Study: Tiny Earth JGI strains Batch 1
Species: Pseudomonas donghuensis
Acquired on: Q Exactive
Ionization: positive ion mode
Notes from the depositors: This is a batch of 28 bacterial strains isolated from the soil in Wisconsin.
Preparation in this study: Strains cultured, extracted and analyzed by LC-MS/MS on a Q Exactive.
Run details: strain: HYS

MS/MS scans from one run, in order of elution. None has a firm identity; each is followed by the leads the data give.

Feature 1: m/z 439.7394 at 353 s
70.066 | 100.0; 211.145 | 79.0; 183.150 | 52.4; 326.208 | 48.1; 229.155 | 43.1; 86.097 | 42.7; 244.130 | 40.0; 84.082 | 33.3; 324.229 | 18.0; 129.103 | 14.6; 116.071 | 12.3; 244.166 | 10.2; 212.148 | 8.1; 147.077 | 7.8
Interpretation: Small ions: 147.077 C5H11N2O3+, 129.103 C6H13N2O+, 116.071 C5H10NO2+, 86.097 C5H12N+, 84.082 C5H10N+. No confident formula. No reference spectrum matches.

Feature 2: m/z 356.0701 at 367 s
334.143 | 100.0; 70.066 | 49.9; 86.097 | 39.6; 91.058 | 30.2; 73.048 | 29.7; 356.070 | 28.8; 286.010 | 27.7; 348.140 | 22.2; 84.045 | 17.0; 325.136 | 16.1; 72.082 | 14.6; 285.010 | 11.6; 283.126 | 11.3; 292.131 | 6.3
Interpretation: Small ions: 86.097 C5H12N+, 84.045 C4H6NO+. No confident formula. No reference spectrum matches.

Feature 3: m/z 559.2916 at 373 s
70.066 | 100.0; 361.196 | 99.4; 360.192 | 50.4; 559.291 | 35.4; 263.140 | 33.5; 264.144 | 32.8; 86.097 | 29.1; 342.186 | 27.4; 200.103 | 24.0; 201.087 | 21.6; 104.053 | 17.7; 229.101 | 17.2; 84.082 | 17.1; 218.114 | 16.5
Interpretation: Best ion formula, uncertain: C24H43N6O7S+.
Possible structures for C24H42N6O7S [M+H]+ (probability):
0.09 CCC(C)C(NC(=O)C1CCCN1C(=O)C(N)CCSC)C(=O)NC(CCC(N)=O)C(=O)NC(C)C(=O)O
0.04 CCC(C)C(NC(=O)C(CCSC)NC(=O)C1CCCN1C(=O)C(CCC(N)=O)NC(=O)C(C)N)C(=O)O (in silico)
0.87 none of these
Fragment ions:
70.066 = C4H8N+
84.082 = C5H10N+
86.097 = C5H12N+
104.053 = C4H10NS+
200.103 = C8H14N3O3+
201.087 = C8H13N2O4+
218.114 = C8H16N3O4+
263.140 = C14H19N2O3+
342.186 = C16H28N3O3S+
361.196 = C20H29N2O2S+
559.291 = C24H43N6O7S+ (precursor)

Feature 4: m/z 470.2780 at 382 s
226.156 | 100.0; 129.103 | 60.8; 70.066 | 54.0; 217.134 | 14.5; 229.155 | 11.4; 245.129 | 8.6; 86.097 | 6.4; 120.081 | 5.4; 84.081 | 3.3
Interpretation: Small ions: 129.103 C6H13N2O+, 120.081 C8H10N+, 86.097 C5H12N+. No confident formula. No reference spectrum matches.

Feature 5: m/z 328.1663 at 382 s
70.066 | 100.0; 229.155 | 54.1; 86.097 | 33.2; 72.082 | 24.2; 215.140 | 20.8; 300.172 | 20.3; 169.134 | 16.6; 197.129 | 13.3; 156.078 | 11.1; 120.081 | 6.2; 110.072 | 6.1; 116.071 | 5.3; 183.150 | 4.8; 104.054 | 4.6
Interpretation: Losses from the precursor: CO to 300.172. Small ions: 169.134 C9H17N2O+, 156.078 C6H10N3O2+, 120.081 C8H10N+, 116.071 C5H10NO2+, 110.072 C5H8N3+, 86.097 C5H12N+. No confident formula. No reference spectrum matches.

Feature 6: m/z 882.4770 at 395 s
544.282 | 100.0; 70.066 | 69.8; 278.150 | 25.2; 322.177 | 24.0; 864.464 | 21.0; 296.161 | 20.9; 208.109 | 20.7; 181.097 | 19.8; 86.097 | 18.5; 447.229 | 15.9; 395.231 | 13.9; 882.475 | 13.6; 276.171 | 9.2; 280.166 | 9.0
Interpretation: Small ions: 86.097 C5H12N+. No confident formula. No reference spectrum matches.

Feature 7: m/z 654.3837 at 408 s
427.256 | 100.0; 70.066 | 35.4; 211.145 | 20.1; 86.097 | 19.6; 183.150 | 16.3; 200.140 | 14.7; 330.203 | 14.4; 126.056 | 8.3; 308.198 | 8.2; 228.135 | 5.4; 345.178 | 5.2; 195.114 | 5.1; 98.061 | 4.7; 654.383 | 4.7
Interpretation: Tentatively CCC(C)C(NC(=O)C(N)CC(N)=O)C(=O)N1CCCC1C(=O)N1CCCC1C(=O)NC(CC(C)C)C(=O)NC(C(=O)O)C(C)O or a related isomer (C30H51N7O9, [M+H]+). Likely class: Polypeptides.
Possible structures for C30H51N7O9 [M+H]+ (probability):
0.52 CCC(C)C(NC(=O)C(N)CC(N)=O)C(=O)N1CCCC1C(=O)N1CCCC1C(=O)NC(CC(C)C)C(=O)NC(C(=O)O)C(C)O
0.06 CC(C)CC(NC(=O)C1CCCN1C(=O)C1CCCN1C(=O)C(CC(C)C)NC(=O)C(N)CC(N)=O)C(=O)NC(C(=O)O)C(C)O
0.03 CCC(C)C(NC(=O)C1CCCN1C(=O)C1CCCN1C(=O)C(NC(=O)C(N)CC(N)=O)C(C)CC)C(=O)NC(C(=O)O)C(C)O (in silico)
0.39 none of these
Fragment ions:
70.066 = C4H8N+
86.097 = C5H12N+
98.061 = C5H8NO+
126.056 = C6H8NO2+
183.150 = C10H19N2O+
195.114 = C10H15N2O2+
200.140 = C9H18N3O2+
211.145 = C11H19N2O2+
228.135 = C10H18N3O3+
308.198 = C16H26N3O3+
330.203 = C15H28N3O5+
345.178 = C14H25N4O6+
427.256 = C20H35N4O6+
654.383 = C30H52N7O9+ (precursor)

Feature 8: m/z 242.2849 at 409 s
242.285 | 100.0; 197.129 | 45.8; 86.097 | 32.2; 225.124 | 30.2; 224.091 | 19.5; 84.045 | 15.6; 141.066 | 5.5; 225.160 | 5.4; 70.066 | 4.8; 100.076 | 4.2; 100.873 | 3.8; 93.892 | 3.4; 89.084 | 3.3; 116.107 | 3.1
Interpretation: Best ion formula, uncertain: C16H36N+.

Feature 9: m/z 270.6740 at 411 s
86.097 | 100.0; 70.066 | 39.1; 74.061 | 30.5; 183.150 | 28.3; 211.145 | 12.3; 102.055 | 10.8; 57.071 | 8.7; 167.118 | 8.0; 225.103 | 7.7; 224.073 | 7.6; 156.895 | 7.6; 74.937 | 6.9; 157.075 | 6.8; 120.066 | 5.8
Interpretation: No confident formula. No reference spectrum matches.

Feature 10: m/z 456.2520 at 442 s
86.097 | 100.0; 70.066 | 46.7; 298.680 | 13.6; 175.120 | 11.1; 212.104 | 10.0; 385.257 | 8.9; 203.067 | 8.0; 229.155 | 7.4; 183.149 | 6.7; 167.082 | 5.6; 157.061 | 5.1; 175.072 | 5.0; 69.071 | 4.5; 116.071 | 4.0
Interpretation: Small ions: 167.082 C8H11N2O2+, 157.061 C6H9N2O3+, 86.097 C5H12N+. No confident formula. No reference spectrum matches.

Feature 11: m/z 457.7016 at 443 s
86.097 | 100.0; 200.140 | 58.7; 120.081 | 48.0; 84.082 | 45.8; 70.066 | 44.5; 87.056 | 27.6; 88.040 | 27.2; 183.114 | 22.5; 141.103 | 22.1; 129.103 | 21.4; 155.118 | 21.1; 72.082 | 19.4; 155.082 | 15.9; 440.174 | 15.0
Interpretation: Small ions: 155.118 C8H15N2O+, 155.082 C7H11N2O2+, 141.103 C7H13N2O+, 129.103 C6H13N2O+, 120.081 C8H10N+, 88.040 C3H6NO2+, 87.056 C3H7N2O+, 86.097 C5H12N+, 84.082 C5H10N+. No confident formula. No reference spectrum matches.

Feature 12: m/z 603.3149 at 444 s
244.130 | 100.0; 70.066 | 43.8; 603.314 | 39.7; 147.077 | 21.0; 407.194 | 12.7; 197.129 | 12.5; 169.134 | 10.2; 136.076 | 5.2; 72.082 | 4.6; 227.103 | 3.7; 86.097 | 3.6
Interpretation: Tentatively CC(C)C(N)C(=O)N1CCCC1C(=O)NC(Cc1ccc(O)cc1)C(=O)N1CCCC1C(=O)NC(CCC(N)=O)C(=O)O or a related isomer (C29H42N6O8, [M+H]+). Likely class: Polypeptides.
Possible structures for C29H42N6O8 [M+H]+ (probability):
0.45 CC(C)C(N)C(=O)N1CCCC1C(=O)NC(Cc1ccc(O)cc1)C(=O)N1CCCC1C(=O)NC(CCC(N)=O)C(=O)O
0.55 none of these
Fragment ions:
70.066 = C4H8N+
72.082 = C4H10N+
136.076 = C8H10NO+
147.077 = C5H11N2O3+
169.134 = C9H17N2O+
197.129 = C10H17N2O2+
244.130 = C10H18N3O4+
407.194 = C19H27N4O6+
603.314 = C29H43N6O8+ (precursor)

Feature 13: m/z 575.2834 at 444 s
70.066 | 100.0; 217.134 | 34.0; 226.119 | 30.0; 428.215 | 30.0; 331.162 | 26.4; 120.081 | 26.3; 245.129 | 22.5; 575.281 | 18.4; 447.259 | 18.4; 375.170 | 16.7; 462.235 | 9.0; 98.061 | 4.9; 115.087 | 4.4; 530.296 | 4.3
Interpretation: Likely NC(=O)CCC(NC(=O)C1CCCN1C(=O)C1CCCN1C(=O)C(N)Cc1ccccc1)C(=O)NC(CO)C(=O)O or a close isomer (C27H38N6O8, [M+H]+). Likely class: Polypeptides.
Possible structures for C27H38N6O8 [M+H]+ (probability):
0.71 NC(=O)CCC(NC(=O)C1CCCN1C(=O)C1CCCN1C(=O)C(N)Cc1ccccc1)C(=O)NC(CO)C(=O)O
0.29 none of these
Fragment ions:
70.066 = C4H8N+
98.061 = C5H8NO+
115.087 = C5H11N2O+
120.081 = C8H10N+
217.134 = C13H17N2O+
226.119 = C10H16N3O3+
245.129 = C14H17N2O2+
331.162 = C13H23N4O6+
428.215 = C18H30N5O7+
462.235 = C22H32N5O6+
575.281 = C27H39N6O8+ (precursor)

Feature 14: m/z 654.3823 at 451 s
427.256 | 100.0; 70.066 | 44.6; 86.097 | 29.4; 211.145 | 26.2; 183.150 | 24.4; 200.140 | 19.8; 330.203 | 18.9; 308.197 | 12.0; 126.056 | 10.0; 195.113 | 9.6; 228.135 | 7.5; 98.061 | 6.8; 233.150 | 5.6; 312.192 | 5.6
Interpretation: Tentatively CCC(C)C(NC(=O)C(N)CC(N)=O)C(=O)N1CCCC1C(=O)N1CCCC1C(=O)NC(CC(C)C)C(=O)NC(C(=O)O)C(C)O or a related isomer (C30H51N7O9, [M+H]+). Likely class: Polypeptides.
Possible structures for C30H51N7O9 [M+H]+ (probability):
0.52 CCC(C)C(NC(=O)C(N)CC(N)=O)C(=O)N1CCCC1C(=O)N1CCCC1C(=O)NC(CC(C)C)C(=O)NC(C(=O)O)C(C)O
0.06 CC(C)CC(NC(=O)C1CCCN1C(=O)C1CCCN1C(=O)C(CC(C)C)NC(=O)C(N)CC(N)=O)C(=O)NC(C(=O)O)C(C)O
0.03 CCC(C)C(NC(=O)C1CCCN1C(=O)C1CCCN1C(=O)C(NC(=O)C(N)CC(N)=O)C(C)CC)C(=O)NC(C(=O)O)C(C)O (in silico)
0.39 none of these
Fragment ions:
70.066 = C4H8N+
86.097 = C5H12N+
98.061 = C5H8NO+
126.056 = C6H8NO2+
183.150 = C10H19N2O+
195.113 = C10H15N2O2+
200.140 = C9H18N3O2+
211.145 = C11H19N2O2+
228.135 = C10H18N3O3+
233.150 = C10H21N2O4+
308.197 = C16H26N3O3+
312.192 = C15H26N3O4+
330.203 = C15H28N3O5+
427.256 = C20H35N4O6+

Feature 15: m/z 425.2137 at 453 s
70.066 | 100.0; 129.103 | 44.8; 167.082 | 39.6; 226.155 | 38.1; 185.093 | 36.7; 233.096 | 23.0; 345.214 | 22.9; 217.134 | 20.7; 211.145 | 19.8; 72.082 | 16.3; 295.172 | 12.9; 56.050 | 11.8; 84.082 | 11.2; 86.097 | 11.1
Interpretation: Small ions: 167.082 C8H11N2O2+, 129.103 C6H13N2O+, 86.097 C5H12N+, 84.082 C5H10N+. No confident formula. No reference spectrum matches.
